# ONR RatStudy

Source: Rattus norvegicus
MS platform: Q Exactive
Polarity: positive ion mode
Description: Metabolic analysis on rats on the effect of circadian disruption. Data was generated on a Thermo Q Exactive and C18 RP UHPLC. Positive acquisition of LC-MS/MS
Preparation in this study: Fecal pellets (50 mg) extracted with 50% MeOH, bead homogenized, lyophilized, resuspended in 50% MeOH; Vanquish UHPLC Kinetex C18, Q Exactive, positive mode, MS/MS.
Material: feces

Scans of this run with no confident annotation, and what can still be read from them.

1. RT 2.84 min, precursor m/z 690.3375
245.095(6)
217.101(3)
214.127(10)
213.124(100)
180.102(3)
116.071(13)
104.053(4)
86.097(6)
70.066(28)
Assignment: Best ion formula, uncertain: C30H52N5O11S+. The call may need more than this one scan.
Annotated peaks: m/z 70.066 C4H8N+; m/z 86.097 C5H12N+; m/z 116.071 C5H10NO2+; m/z 213.124 C10H17N2O3+
Possible structures for C30H51N5O11S [M+H]+ (probability): CSCCC(NCC(=O)C(O)C(O)C(O)CO)C(=O)NC(C)C(=O)NC(CC(C)C)C(=O)N1CCCC1C(=O)N1CCCC1C(=O)O (in silico) (0.13); none of these (0.87)

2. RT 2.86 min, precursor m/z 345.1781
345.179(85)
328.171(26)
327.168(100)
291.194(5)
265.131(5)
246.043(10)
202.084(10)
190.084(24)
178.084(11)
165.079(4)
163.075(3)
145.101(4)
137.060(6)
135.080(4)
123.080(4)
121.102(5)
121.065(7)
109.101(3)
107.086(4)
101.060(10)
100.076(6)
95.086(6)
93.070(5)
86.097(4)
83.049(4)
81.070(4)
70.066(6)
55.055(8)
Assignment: Neutral losses: H2O to 327.168. Fragments with one fitting formula: 95.086 C7H11+, 70.066 C4H8N+, 55.055 C4H7+. Tentative formulas, best first: C17H26N2NaO4+ (83% of fragment height); C14H25N4O6+ (83% of fragment height). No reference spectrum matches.

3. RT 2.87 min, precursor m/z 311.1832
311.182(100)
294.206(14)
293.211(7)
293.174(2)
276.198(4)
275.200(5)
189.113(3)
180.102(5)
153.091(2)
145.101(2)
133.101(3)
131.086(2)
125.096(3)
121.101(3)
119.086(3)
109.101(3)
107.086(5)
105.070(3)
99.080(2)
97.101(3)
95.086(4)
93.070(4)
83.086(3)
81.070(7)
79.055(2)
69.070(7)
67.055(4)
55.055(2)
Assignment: Neutral losses: H2O to 293.174. Fragments with one fitting formula: 145.101 C11H13+, 133.101 C10H13+, 131.086 C10H11+, 121.101 C9H13+, 119.086 C9H11+, 109.101 C8H13+, 107.086 C8H11+, 105.070 C8H9+, 97.101 C7H13+, 95.086 C7H11+, 93.070 C7H9+, 83.086 C6H11+, 81.070 C6H9+, 79.055 C6H7+, 69.070 C5H9+, 67.055 C5H7+, 55.055 C4H7+. Formula: undetermined. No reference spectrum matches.

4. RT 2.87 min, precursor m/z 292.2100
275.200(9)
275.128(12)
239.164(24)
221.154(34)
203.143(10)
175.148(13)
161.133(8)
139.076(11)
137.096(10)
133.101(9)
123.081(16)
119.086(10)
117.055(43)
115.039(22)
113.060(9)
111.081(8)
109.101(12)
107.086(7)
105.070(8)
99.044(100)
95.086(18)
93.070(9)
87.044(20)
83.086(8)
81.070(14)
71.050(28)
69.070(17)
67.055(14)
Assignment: Tentatively the lipid FA 14:1;O3 (C14H26O5, [M+NH4]+).
Annotated peaks: m/z 67.055 C5H7+; m/z 69.070 C5H9+; m/z 71.050 C4H7O+; m/z 81.070 C6H9+; m/z 83.086 C6H11+; m/z 87.044 C4H7O2+; m/z 93.070 C7H9+; m/z 95.086 C7H11+; m/z 99.044 C5H7O2+; m/z 105.070 C8H9+; m/z 107.086 C8H11+; m/z 109.101 C8H13+; m/z 111.081 C7H11O+; m/z 113.060 C6H9O2+; m/z 115.039 C5H7O3+; m/z 117.055 C5H9O3+; m/z 119.086 C9H11+; m/z 123.081 C8H11O+; m/z 133.101 C10H13+; m/z 137.096 C9H13O+; m/z 139.076 C8H11O2+; m/z 161.133 C12H17+; m/z 175.148 C13H19+; m/z 203.143 C14H19O+ (H11NO4 lost); m/z 221.154 C14H21O2+ (H9NO3 lost); m/z 239.164 C14H23O3+ (2 H2O + NH3 lost)

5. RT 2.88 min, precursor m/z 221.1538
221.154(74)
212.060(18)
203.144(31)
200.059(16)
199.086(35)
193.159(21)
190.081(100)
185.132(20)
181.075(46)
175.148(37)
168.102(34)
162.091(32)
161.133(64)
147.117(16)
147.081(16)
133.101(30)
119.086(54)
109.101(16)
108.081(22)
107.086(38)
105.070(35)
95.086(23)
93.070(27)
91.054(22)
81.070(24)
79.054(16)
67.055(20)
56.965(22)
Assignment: Ion formula C14H21O2+; adduct and structure open.
Annotated peaks: m/z 67.055 C5H7+; m/z 79.054 C6H7+; m/z 81.070 C6H9+; m/z 91.054 C7H7+; m/z 93.070 C7H9+; m/z 95.086 C7H11+; m/z 105.070 C8H9+; m/z 107.086 C8H11+; m/z 109.101 C8H13+; m/z 119.086 C9H11+; m/z 133.101 C10H13+ (C4H8O2 lost); m/z 147.081 C10H11O+ (C4H10O lost); m/z 147.117 C11H15+ (C3H6O2 lost); m/z 161.133 C12H17+ (C2H4O2 lost); m/z 175.148 C13H19+ (CH2O2 lost); m/z 185.132 C14H17+ (2 H2O lost); m/z 193.159 C13H21O+ (CO lost); m/z 203.144 C14H19O+ (H2O lost); m/z 221.154 precursor

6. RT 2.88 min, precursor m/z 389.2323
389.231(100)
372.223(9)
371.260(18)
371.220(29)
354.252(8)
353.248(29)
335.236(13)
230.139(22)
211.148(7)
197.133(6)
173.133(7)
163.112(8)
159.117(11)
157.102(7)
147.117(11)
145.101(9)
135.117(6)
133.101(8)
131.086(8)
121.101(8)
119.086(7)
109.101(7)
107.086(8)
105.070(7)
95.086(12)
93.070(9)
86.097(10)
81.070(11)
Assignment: Neutral losses: H2O to 371.220. Fragments with one fitting formula: 173.133 C13H17+, 159.117 C12H15+, 157.102 C12H13+, 147.117 C11H15+, 145.101 C11H13+, 135.117 C10H15+, 133.101 C10H13+, 131.086 C10H11+, 121.101 C9H13+, 119.086 C9H11+, 109.101 C8H13+, 107.086 C8H11+, 105.070 C8H9+, 95.086 C7H11+, 93.070 C7H9+, 86.097 C5H12N+, 81.070 C6H9+. Often a marker: 86.097 (leucine or isoleucine immonium); isomers are possible. Formula: undetermined. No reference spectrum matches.

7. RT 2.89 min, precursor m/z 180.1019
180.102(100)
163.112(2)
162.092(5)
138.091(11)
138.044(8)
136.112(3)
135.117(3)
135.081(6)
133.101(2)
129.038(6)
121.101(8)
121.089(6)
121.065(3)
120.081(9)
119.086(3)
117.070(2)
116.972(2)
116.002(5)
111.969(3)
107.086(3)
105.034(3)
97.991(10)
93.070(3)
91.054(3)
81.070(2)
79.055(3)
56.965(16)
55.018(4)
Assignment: Ion formula C10H14NO2+; adduct and structure open.
Annotated peaks: m/z 55.018 C3H3O+; m/z 79.055 C6H7+; m/z 81.070 C6H9+ (C4H5NO2 lost); m/z 91.054 C7H7+ (C3H7NO2 lost); m/z 93.070 C7H9+ (C3H5NO2 lost); m/z 105.034 C7H5O+ (C3H9NO lost); m/z 107.086 C8H11+ (C2H3NO2 lost); m/z 117.070 C9H9+ (CH5NO2 lost); m/z 119.086 C9H11+ (CH3NO2 lost); m/z 120.081 C8H10N+ (C2H4O2 lost); m/z 121.065 C8H9O+ (C2H5NO lost); m/z 121.089 C8H11N+•; m/z 121.101 C9H13+ (CHNO2 lost); m/z 135.081 C9H11O+ (CH3NO lost); m/z 136.112 C9H14N+ (CO2 lost); m/z 138.091 C8H12NO+ (C2H2O lost); m/z 162.092 C10H12NO+ (H2O lost); m/z 180.102 precursor

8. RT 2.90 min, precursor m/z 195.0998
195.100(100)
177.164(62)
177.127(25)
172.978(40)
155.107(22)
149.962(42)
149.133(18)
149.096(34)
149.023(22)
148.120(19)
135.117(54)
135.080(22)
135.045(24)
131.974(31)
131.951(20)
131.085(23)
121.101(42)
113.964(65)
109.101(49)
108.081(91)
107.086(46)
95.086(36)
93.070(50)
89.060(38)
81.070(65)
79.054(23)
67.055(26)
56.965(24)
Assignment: Best ion formula, uncertain: C9H16NaO3+. The call may need more than this one scan.

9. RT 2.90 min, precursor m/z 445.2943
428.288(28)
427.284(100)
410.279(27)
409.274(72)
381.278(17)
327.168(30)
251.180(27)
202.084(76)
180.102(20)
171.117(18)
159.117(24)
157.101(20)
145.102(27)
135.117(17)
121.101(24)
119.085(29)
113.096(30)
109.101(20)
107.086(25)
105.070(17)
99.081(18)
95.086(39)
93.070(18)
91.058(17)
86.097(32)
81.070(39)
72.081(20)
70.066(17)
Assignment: Neutral losses: H2O to 427.284, 2 H2O to 409.274, CH2O2 + H2O to 381.278. Fragments with one fitting formula: 171.117 C13H15+, 159.117 C12H15+, 157.101 C12H13+, 145.102 C11H13+, 135.117 C10H15+, 121.101 C9H13+, 119.085 C9H11+, 109.101 C8H13+, 107.086 C8H11+, 105.070 C8H9+, 95.086 C7H11+, 93.070 C7H9+, 86.097 C5H12N+, 81.070 C6H9+, 72.081 C4H10N+, 70.066 C4H8N+. Often a marker: 86.097 (leucine or isoleucine immonium), 70.066 (proline immonium); isomers are possible. Formula: undetermined. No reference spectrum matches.

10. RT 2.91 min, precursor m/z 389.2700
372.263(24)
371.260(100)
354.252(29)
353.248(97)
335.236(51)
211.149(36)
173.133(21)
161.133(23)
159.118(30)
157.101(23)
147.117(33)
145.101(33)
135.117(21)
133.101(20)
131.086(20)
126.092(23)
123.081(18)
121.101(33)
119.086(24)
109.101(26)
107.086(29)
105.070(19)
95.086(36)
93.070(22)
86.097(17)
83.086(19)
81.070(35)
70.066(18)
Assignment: Neutral losses: H2O to 371.260, 2 H2O to 353.248. Fragments with one fitting formula: 173.133 C13H17+, 161.133 C12H17+, 159.118 C12H15+, 157.101 C12H13+, 147.117 C11H15+, 145.101 C11H13+, 135.117 C10H15+, 133.101 C10H13+, 131.086 C10H11+, 126.092 C7H12NO+, 123.081 C8H11O+, 121.101 C9H13+, 119.086 C9H11+, 109.101 C8H13+, 107.086 C8H11+, 105.070 C8H9+, 95.086 C7H11+, 93.070 C7H9+, 86.097 C5H12N+, 83.086 C6H11+, 81.070 C6H9+, 70.066 C4H8N+. Often a marker: 86.097 (leucine or isoleucine immonium), 70.066 (proline immonium); isomers are possible. Formula: undetermined. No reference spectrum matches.

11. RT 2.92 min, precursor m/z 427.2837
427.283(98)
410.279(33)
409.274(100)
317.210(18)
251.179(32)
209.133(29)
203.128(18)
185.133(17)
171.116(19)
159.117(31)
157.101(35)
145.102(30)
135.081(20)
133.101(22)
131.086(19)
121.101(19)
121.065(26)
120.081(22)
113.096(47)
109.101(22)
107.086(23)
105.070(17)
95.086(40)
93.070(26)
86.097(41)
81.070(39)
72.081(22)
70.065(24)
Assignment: Neutral losses: H2O to 409.274. Fragments with one fitting formula: 171.116 C13H15+, 159.117 C12H15+, 157.101 C12H13+, 145.102 C11H13+, 135.081 C9H11O+, 133.101 C10H13+, 131.086 C10H11+, 121.101 C9H13+, 120.081 C8H10N+, 109.101 C8H13+, 107.086 C8H11+, 105.070 C8H9+, 95.086 C7H11+, 93.070 C7H9+, 86.097 C5H12N+, 81.070 C6H9+, 72.081 C4H10N+, 70.065 C4H8N+. Often a marker: 120.081 (phenylalanine immonium), 86.097 (leucine or isoleucine immonium), 70.065 (proline immonium); isomers are possible. Formula: undetermined. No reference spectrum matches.

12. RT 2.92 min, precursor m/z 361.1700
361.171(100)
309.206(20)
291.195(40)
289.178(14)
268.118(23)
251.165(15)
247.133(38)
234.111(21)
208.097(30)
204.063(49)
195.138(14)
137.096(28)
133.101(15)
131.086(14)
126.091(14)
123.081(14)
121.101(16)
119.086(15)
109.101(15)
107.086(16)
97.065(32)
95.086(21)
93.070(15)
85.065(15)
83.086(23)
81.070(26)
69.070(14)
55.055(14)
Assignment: Fragments with one fitting formula: 133.101 C10H13+, 131.086 C10H11+, 123.081 C8H11O+, 121.101 C9H13+, 119.086 C9H11+, 109.101 C8H13+, 107.086 C8H11+, 95.086 C7H11+, 93.070 C7H9+, 83.086 C6H11+, 81.070 C6H9+, 69.070 C5H9+, 55.055 C4H7+. Tentative formulas, best first: C18H25N4O2S+ (86% of fragment height). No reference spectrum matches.

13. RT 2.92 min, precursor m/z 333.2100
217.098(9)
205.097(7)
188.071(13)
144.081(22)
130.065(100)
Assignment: Fragments with one fitting formula: 144.081 C10H10N+, 130.065 C9H8N+. Often a marker: 130.065 (indole methylene); isomers are possible. Formula: undetermined. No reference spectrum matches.

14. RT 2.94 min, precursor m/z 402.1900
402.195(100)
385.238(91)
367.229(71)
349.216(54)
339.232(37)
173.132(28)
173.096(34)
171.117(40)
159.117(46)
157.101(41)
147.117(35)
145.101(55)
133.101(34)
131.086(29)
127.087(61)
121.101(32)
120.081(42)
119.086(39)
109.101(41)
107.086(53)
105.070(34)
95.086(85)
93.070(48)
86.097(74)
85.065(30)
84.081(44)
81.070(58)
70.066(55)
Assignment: Fragments with one fitting formula: 173.132 C13H17+, 171.117 C13H15+, 159.117 C12H15+, 157.101 C12H13+, 147.117 C11H15+, 145.101 C11H13+, 133.101 C10H13+, 131.086 C10H11+, 121.101 C9H13+, 120.081 C8H10N+, 119.086 C9H11+, 109.101 C8H13+, 107.086 C8H11+, 105.070 C8H9+, 95.086 C7H11+, 93.070 C7H9+, 86.097 C5H12N+, 85.065 C5H9O+, 84.081 C5H10N+, 81.070 C6H9+, 70.066 C4H8N+. Often a marker: 120.081 (phenylalanine immonium), 86.097 (leucine or isoleucine immonium), 84.081 (lysine or pipecolate immonium); isomers are possible. Formula: undetermined. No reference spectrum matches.

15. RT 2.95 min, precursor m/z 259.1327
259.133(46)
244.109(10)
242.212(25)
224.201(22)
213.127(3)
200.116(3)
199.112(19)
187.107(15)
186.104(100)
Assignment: C16H19O3+; most likely C16H18O3 as [M+H]+. No structure assigned.
Annotated peaks: m/z 186.104 C13H14O+•; m/z 199.112 C14H15O+ (C2H4O2 lost); m/z 259.133 precursor

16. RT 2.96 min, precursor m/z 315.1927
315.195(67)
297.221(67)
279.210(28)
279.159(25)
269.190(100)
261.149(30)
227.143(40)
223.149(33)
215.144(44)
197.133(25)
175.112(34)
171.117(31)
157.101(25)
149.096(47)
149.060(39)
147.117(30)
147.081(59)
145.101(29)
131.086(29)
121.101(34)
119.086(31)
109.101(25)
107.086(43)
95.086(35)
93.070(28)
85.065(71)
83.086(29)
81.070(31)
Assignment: Best ion formula, uncertain: C20H27O3+.
Annotated peaks: m/z 81.070 C6H9+; m/z 83.086 C6H11+; m/z 85.065 C5H9O+; m/z 93.070 C7H9+; m/z 95.086 C7H11+; m/z 107.086 C8H11+; m/z 109.101 C8H13+; m/z 119.086 C9H11+; m/z 121.101 C9H13+; m/z 131.086 C10H11+; m/z 145.101 C11H13+; m/z 147.081 C10H11O+; m/z 147.117 C11H15+; m/z 149.060 C9H9O2+; m/z 149.096 C10H13O+; m/z 157.101 C12H13+; m/z 171.117 C13H15+; m/z 175.112 C12H15O+; m/z 197.133 C15H17+; m/z 215.144 C15H19O+; m/z 223.149 C17H19+ (C3H8O3 lost); m/z 227.143 C16H19O+ (C4H8O2 lost); m/z 261.149 C16H21O3+ (C4H6 lost); m/z 269.190 C19H25O+ (CH2O2 lost); m/z 315.195 precursor

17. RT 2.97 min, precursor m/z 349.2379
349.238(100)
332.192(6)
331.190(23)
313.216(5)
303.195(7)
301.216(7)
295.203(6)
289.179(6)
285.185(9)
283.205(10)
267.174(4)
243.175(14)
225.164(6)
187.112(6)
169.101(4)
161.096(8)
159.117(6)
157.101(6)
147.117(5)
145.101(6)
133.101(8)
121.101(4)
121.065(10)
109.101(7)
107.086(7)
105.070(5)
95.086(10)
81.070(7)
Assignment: Ion formula C21H33O4+; adduct and structure open.
Annotated peaks: m/z 81.070 C6H9+; m/z 95.086 C7H11+; m/z 105.070 C8H9+; m/z 107.086 C8H11+; m/z 109.101 C8H13+; m/z 121.065 C8H9O+; m/z 121.101 C9H13+; m/z 133.101 C10H13+; m/z 145.101 C11H13+; m/z 147.117 C11H15+; m/z 157.101 C12H13+; m/z 159.117 C12H15+; m/z 161.096 C11H13O+; m/z 169.101 C13H13+; m/z 187.112 C13H15O+; m/z 243.175 C17H23O+; m/z 267.174 C19H23O+ (C2H10O3 lost); m/z 283.205 C20H27O+ (CH6O3 lost); m/z 285.185 C19H25O2+ (C2H8O2 lost); m/z 289.179 C18H25O3+ (C3H8O lost); m/z 301.216 C20H29O2+ (CH4O2 lost); m/z 303.195 C19H27O3+ (C2H6O lost); m/z 313.216 C21H29O2+ (2 H2O lost); m/z 349.238 precursor

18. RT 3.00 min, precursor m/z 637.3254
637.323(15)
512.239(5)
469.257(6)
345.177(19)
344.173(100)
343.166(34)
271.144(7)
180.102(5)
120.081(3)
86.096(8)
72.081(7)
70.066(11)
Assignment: Fragments with one fitting formula: 86.096 C5H12N+, 72.081 C4H10N+, 70.066 C4H8N+. Formula: undetermined. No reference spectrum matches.

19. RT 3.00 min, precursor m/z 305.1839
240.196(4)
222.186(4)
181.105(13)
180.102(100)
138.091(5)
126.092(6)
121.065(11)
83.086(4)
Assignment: Best ion formula, uncertain: C17H25N2O3+. This scan alone may not settle the call.
Annotated peaks: m/z 121.065 C8H9O+; m/z 126.092 C7H12NO+; m/z 138.091 C8H12NO+; m/z 180.102 C10H14NO2+
